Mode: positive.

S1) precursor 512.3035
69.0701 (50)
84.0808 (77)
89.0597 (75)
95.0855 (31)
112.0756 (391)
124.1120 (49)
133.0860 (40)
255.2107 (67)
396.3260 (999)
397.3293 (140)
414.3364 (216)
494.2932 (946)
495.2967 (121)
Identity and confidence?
Ion C27H46NO6S+, likely [M+H]+ of C27H45NO6S; structure open. (p = 0.79). tR 232 s.
Peaks: 69.0701 = C5H9+; 84.0808 = C5H10N+; 112.0756 = C6H10NO+; 124.1120 = C8H14N+; 255.2107 = C19H27+; 414.3364 = C27H44NO2+ (loss of H2O4S); 494.2932 = C27H44NO5S+ (loss of H2O)
Candidates for C27H45NO6S [M+H]+, with the chance of each: CC1CNC2C(C)C3C(CC4C5CCC6CC(OS(=O)(=O)O)CCC6(C)C5CCC43C)OC2(O)C1 (in silico): 15%; not listed: 85%

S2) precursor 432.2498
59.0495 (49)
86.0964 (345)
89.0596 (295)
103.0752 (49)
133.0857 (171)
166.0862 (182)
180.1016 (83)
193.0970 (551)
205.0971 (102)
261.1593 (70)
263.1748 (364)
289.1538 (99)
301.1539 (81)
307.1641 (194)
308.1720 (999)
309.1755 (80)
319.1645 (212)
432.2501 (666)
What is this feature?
Tentative formulas, best first: C23H34N3O5+ (96% of fragment height). Fragments with one fitting formula: 89.0596 C4H9O2+, 86.0964 C5H12N+. tR 215 s.

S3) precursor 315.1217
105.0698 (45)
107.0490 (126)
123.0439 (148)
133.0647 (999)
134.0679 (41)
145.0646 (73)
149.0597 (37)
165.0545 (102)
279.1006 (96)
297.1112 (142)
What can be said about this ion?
Tentatively 6-Hydroxyenterolactone, O=C1OCC(Cc2cccc(O)c2)C1Cc1cc(O)ccc1O or a related isomer (C18H18O5, [M+H]+). Likely class: Furanoid lignans. (p = 0.52). tR 212 s.
Peaks: 105.0698 = C8H9+; 107.0490 = C7H7O+; 123.0439 = C7H7O2+ (loss of C11H12O3); 133.0647 = C9H9O+ (loss of C9H10O4); 145.0646 = C10H9O+ (loss of C8H10O4); 165.0545 = C9H9O3+ (loss of C9H10O2); 279.1006 = C18H15O3+ (loss of 2 H2O); 297.1112 = C18H17O4+ (loss of H2O)
Candidates for C18H18O5 [M+H]+, with the chance of each: 5-Hydroxyenterolactone, O=C1OCC(Cc2cccc(O)c2)C1Cc1cc(O)cc(O)c1: 26%; 4'-Hydroxyenterolactone, O=C1OCC(Cc2ccc(O)c(O)c2)C1Cc1cccc(O)c1: 10%; 4-Hydroxyenterolactone, O=C1OCC(Cc2cccc(O)c2)C1Cc1ccc(O)c(O)c1: 8%; 6'-Hydroxyenterolactone, O=C1OCC(Cc2cc(O)ccc2O)C1Cc1cccc(O)c1: 4%; 6-Hydroxyenterolactone, O=C1OCC(Cc2cccc(O)c2)C1Cc1cc(O)ccc1O: 4%; not listed: 48%

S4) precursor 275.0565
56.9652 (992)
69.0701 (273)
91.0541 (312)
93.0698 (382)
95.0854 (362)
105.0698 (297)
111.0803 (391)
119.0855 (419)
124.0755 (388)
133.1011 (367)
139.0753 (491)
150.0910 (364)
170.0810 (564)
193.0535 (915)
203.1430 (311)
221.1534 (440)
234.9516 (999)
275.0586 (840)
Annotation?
Fragments with one fitting formula: 133.1011 C10H13+, 119.0855 C9H11+, 105.0698 C8H9+, 95.0854 C7H11+, 93.0698 C7H9+, 91.0541 C7H7+, 69.0701 C5H9+. tR 227 s.

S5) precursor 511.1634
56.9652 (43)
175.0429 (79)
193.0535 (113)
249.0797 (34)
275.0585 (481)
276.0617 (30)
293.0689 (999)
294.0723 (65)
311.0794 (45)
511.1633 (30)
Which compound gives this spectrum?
Tentative formulas, best first: C24H33O8P2+ (95% of fragment height); C24H31O10S+ (92% of fragment height). tR 225 s.

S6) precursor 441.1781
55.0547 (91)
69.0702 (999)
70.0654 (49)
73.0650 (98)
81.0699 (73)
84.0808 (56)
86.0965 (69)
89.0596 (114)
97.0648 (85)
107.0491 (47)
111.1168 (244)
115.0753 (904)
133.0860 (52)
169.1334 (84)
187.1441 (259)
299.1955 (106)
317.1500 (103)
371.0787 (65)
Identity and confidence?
Ion formula probably C22H30KN2O5+. This ion alone may not settle the call. (p = 0.80). tR 211 s.
Peaks: 55.0547 = C4H7+; 69.0702 = C5H9+; 70.0654 = C4H8N+; 73.0650 = C4H9O+; 81.0699 = C6H9+; 84.0808 = C5H10N+; 86.0965 = C5H12N+; 97.0648 = C6H9O+; 107.0491 = C7H7O+; 111.1168 = C8H15+; 115.0753 = C6H11O2+; 169.1334 = C9H17N2O+; 187.1441 = C9H19N2O2+; 299.1955 = C15H27N2O4+ (loss of C7H3KO)

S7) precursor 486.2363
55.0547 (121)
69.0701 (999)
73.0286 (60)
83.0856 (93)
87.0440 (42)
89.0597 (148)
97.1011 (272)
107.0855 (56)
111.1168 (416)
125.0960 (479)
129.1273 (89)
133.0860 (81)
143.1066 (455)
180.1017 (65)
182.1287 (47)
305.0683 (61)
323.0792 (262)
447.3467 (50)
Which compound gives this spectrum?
Ion formula probably C20H40NO10S+. This ion alone may not settle the call. (p = 0.69). tR 228 s.
Peaks: 55.0547 = C4H7+; 69.0701 = C5H9+; 73.0286 = C3H5O2+; 83.0856 = C6H11+; 87.0440 = C4H7O2+; 89.0597 = C4H9O2+; 97.1011 = C7H13+; 107.0855 = C8H11+; 111.1168 = C8H15+; 125.0960 = C8H13O+; 129.1273 = C8H17O+; 133.0860 = C6H13O3+; 143.1066 = C8H15O2+; 180.1017 = C10H14NO2+

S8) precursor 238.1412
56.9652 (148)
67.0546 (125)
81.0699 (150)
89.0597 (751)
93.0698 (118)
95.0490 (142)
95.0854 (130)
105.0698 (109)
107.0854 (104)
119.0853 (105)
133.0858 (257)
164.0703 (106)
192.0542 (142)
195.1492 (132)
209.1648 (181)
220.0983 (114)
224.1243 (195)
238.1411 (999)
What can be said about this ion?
Ion C11H21NNaO3+, likely [M+Na]+ of C11H21NO3; structure open. This ion alone may not settle the call. (p = 0.80). tR 229 s.
Peaks: 67.0546 = C5H7+ (loss of C6H14NNaO3); 81.0699 = C6H9+ (loss of C5H12NNaO3); 93.0698 = C7H9+ (loss of C4H12NNaO3); 95.0490 = C6H7O+ (loss of C5H14NNaO2); 95.0854 = C7H11+ (loss of C4H10NNaO3); 105.0698 = C8H9+ (loss of C3H12NNaO3); 107.0854 = C8H11+ (loss of C3H10NNaO3); 119.0853 = C9H11+ (loss of C2H10NNaO3); 238.1411 = precursor

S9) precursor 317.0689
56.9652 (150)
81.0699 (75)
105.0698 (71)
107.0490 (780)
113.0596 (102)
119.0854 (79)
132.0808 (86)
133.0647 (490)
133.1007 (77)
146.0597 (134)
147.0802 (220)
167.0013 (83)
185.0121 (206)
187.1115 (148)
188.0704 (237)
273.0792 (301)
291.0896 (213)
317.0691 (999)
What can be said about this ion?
Tentative formulas, best first: C14H13N4O3S+ (84% of fragment height). Losses from the precursor: CO2 to 273.0792. Fragments with one fitting formula: 133.1007 C10H13+, 132.0808 C9H10N+, 119.0854 C9H11+, 113.0596 C6H9O2+, 105.0698 C8H9+, 81.0699 C6H9+. tR 229 s.

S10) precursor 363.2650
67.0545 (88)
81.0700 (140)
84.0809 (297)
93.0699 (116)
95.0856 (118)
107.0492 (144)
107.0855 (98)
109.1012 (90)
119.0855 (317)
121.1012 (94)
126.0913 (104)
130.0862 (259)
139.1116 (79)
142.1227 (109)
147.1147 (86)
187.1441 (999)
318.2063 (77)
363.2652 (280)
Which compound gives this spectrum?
Tentative formulas, best first: C21H35N2O3+ (96% of fragment height). Fragments with one fitting formula: 142.1227 C8H16NO+, 130.0862 C6H12NO2+, 126.0913 C7H12NO+, 121.1012 C9H13+, 119.0855 C9H11+, 109.1012 C8H13+, 107.0855 C8H11+, 107.0492 C7H7O+, 95.0856 C7H11+, 93.0699 C7H9+, 84.0809 C5H10N+, 81.0700 C6H9+, 67.0545 C5H7+. tR 221 s.

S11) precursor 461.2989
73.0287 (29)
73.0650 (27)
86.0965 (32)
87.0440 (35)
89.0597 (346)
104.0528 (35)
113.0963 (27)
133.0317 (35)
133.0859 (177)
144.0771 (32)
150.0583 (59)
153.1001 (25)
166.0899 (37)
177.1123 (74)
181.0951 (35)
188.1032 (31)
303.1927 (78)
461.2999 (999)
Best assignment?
Fragments with one fitting formula: 133.0859 C6H13O3+, 113.0963 C7H13O+, 89.0597 C4H9O2+, 87.0440 C4H7O2+, 86.0965 C5H12N+, 73.0650 C4H9O+, 73.0287 C3H5O2+. tR 222 s.

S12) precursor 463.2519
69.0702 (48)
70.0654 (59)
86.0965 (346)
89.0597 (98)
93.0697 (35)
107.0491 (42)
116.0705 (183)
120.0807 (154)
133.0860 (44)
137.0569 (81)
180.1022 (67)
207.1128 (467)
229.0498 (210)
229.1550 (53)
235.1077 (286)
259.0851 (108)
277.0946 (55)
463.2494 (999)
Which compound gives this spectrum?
Fragments with one fitting formula: 133.0860 C6H13O3+, 120.0807 C8H10N+, 116.0705 C5H10NO2+, 107.0491 C7H7O+, 93.0697 C7H9+, 89.0597 C4H9O2+, 86.0965 C5H12N+, 70.0654 C4H8N+, 69.0702 C5H9+. tR 218 s.

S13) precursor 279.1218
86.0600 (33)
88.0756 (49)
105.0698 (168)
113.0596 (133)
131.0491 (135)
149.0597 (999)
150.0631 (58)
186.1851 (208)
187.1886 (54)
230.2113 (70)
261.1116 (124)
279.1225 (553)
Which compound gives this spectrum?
Ion C15H19O5+, likely [M+H]+ of C15H18O5; structure open. (p = 0.89). tR 225 s.
Peaks: 105.0698 = C8H9+ (loss of C7H10O5); 113.0596 = C6H9O2+ (loss of C9H10O3); 131.0491 = C9H7O+ (loss of C6H12O4); 149.0597 = C9H9O2+ (loss of C6H10O3); 261.1116 = C15H17O4+ (loss of H2O); 279.1225 = precursor
Candidates for C15H18O5 [M+H]+, with the chance of each: CC(CC(=O)CC(C)c1ccc(C(=O)O)cc1)C(=O)O (in silico): 15%; not listed: 85%

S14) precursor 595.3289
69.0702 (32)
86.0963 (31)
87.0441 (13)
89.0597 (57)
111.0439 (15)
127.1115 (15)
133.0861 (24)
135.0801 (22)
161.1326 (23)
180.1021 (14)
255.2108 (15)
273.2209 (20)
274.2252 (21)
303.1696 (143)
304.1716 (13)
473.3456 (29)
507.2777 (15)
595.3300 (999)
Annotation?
Fragments with one fitting formula: 161.1326 C12H17+, 133.0861 C6H13O3+, 89.0597 C4H9O2+, 87.0441 C4H7O2+, 86.0963 C5H12N+, 69.0702 C5H9+. tR 231 s.

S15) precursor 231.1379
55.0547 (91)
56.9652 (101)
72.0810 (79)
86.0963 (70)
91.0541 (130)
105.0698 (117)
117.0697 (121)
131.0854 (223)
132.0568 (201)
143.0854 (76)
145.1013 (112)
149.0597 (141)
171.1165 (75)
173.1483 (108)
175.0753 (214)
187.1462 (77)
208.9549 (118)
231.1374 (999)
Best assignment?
Losses from the precursor: C4H8 to 175.0753, C2H4O2 to 171.1165. Fragments with one fitting formula: 171.1165 C13H15+, 145.1013 C11H13+, 143.0854 C11H11+, 131.0854 C10H11+, 117.0697 C9H9+, 105.0698 C8H9+, 91.0541 C7H7+, 86.0963 C5H12N+, 72.0810 C4H10N+, 55.0547 C4H7+. tR 216 s.

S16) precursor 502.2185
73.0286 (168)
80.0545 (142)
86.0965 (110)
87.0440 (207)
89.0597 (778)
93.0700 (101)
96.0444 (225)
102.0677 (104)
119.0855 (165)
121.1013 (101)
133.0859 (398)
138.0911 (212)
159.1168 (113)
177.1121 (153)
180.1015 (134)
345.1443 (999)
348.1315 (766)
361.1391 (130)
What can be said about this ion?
Tentative formulas, best first: C23H37NO9P+ (96% of fragment height). Fragments with one fitting formula: 159.1168 C12H15+, 133.0859 C6H13O3+, 121.1013 C9H13+, 119.0855 C9H11+, 96.0444 C5H6NO+, 93.0700 C7H9+, 89.0597 C4H9O2+, 87.0440 C4H7O2+, 86.0965 C5H12N+, 73.0286 C3H5O2+. tR 228 s.

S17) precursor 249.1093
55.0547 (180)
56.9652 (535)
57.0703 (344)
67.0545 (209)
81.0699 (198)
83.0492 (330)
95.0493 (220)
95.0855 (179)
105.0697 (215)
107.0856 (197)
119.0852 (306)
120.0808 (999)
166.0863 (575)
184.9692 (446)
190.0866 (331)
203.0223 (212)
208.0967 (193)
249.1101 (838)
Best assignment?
Fragments with one fitting formula: 120.0808 C8H10N+, 119.0852 C9H11+, 107.0856 C8H11+, 105.0697 C8H9+, 95.0855 C7H11+, 95.0493 C6H7O+, 83.0492 C5H7O+, 81.0699 C6H9+, 67.0545 C5H7+, 57.0703 C4H9+, 55.0547 C4H7+. tR 230 s.

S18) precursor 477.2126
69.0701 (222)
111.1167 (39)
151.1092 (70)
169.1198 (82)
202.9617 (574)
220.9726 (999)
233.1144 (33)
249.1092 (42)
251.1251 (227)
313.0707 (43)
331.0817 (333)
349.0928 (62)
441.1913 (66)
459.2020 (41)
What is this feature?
Ion C20H38NaO9S+, likely [M+Na]+ of C20H38O9S; structure open. Likely class: Fatty Acyls. (p = 0.86). tR 231 s.
Peaks: 69.0701 = C5H9+; 151.1092 = C8H16NaO+; 169.1198 = C8H18NaO2+; 202.9617 = C4H4NaO6S+; 220.9726 = C4H6NaO7S+; 251.1251 = C12H20NaO4+; 331.0817 = C12H20NaO7S+ (loss of C8H18O2); 349.0928 = C12H22NaO8S+ (loss of C8H16O); 459.2020 = C20H36NaO8S+ (loss of H2O)

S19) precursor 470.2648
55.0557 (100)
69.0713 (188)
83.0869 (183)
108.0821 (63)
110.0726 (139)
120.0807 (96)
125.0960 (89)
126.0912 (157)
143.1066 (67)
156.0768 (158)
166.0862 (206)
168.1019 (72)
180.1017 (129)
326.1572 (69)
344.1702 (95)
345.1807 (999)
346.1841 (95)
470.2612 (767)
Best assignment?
Tentative formulas, best first: C26H36N3O5+ (61% of fragment height). Fragments with one fitting formula: 143.1066 C8H15O2+, 126.0912 C7H12NO+, 125.0960 C8H13O+, 120.0807 C8H10N+. tR 228 s.

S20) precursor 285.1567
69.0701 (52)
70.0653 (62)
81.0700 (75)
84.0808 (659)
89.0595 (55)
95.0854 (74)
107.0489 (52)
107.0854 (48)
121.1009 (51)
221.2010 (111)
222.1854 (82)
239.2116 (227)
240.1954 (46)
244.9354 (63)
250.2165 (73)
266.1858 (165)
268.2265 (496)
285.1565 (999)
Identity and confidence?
Fragments with one fitting formula: 121.1009 C9H13+, 107.0854 C8H11+, 95.0854 C7H11+, 89.0595 C4H9O2+, 84.0808 C5H10N+, 81.0700 C6H9+, 70.0653 C4H8N+, 69.0701 C5H9+. tR 211 s.

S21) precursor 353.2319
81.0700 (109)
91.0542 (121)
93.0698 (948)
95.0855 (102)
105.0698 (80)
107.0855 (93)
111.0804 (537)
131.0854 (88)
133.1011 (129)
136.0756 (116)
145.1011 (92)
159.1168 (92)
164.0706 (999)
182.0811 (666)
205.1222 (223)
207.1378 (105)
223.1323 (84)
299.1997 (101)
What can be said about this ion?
Ion formula C20H33O5+; adduct and structure open. (p = 1.00). tR 217 s.
Peaks: 81.0700 = C6H9+; 91.0542 = C7H7+; 93.0698 = C7H9+; 95.0855 = C7H11+; 105.0698 = C8H9+; 107.0855 = C8H11+; 111.0804 = C7H11O+; 131.0854 = C10H11+; 133.1011 = C10H13+; 145.1011 = C11H13+; 159.1168 = C12H15+ (loss of C8H18O5); 205.1222 = C13H17O2+ (loss of C7H16O3); 207.1378 = C13H19O2+ (loss of C7H14O3); 223.1323 = C13H19O3+ (loss of C7H14O2); 299.1997 = C20H27O2+ (loss of 3 H2O)

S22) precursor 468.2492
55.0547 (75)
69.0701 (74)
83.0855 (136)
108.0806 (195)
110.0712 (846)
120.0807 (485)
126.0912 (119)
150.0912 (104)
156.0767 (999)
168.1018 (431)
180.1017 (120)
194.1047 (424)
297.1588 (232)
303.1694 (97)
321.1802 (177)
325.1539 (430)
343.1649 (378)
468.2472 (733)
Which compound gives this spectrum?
Ion formula probably C26H34N3O5+. (p = 0.77). tR 229 s.
Peaks: 55.0547 = C4H7+; 69.0701 = C5H9+; 83.0855 = C6H11+; 108.0806 = C7H10N+; 110.0712 = C5H8N3+; 120.0807 = C8H10N+; 126.0912 = C7H12NO+; 150.0912 = C9H12NO+; 156.0767 = C6H10N3O2+; 168.1018 = C9H14NO2+; 180.1017 = C10H14NO2+; 194.1047 = C10H14N2O2+•; 297.1588 = C18H21N2O2+ (loss of C8H13NO3); 303.1694 = C17H23N2O3+ (loss of C9H11NO2); 321.1802 = C17H25N2O4+ (loss of C9H9NO); 325.1539 = C19H21N2O3+ (loss of C7H13NO2); 343.1649 = C19H23N2O4+ (loss of C7H11NO); 468.2472 = precursor

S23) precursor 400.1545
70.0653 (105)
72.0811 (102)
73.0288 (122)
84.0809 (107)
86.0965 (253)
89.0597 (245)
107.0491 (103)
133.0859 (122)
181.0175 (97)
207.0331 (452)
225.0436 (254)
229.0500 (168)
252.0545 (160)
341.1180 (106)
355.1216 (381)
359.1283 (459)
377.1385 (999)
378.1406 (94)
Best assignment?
Fragments with one fitting formula: 133.0859 C6H13O3+, 107.0491 C7H7O+, 89.0597 C4H9O2+, 86.0965 C5H12N+, 84.0809 C5H10N+, 73.0288 C3H5O2+, 72.0811 C4H10N+, 70.0653 C4H8N+. tR 219 s.

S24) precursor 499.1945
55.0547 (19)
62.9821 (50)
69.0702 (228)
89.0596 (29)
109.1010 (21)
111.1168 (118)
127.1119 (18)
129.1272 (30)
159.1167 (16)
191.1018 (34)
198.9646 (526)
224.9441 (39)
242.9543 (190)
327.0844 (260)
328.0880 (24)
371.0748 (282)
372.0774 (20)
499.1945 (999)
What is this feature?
Fragments with one fitting formula: 111.1168 C8H15+, 89.0596 C4H9O2+, 69.0702 C5H9+. tR 231 s.

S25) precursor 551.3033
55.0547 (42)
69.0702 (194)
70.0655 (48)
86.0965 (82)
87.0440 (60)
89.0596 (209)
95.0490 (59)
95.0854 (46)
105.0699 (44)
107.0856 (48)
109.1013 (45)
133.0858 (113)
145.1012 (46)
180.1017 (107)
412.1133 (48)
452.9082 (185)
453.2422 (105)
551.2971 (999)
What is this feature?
Fragments with one fitting formula: 145.1012 C11H13+, 133.0858 C6H13O3+, 109.1013 C8H13+, 107.0856 C8H11+, 105.0699 C8H9+, 95.0854 C7H11+, 89.0596 C4H9O2+, 87.0440 C4H7O2+, 86.0965 C5H12N+, 70.0655 C4H8N+, 69.0702 C5H9+, 55.0547 C4H7+. tR 228 s.

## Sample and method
Source: Homo sapiens
Acquired on: Q Exactive
Study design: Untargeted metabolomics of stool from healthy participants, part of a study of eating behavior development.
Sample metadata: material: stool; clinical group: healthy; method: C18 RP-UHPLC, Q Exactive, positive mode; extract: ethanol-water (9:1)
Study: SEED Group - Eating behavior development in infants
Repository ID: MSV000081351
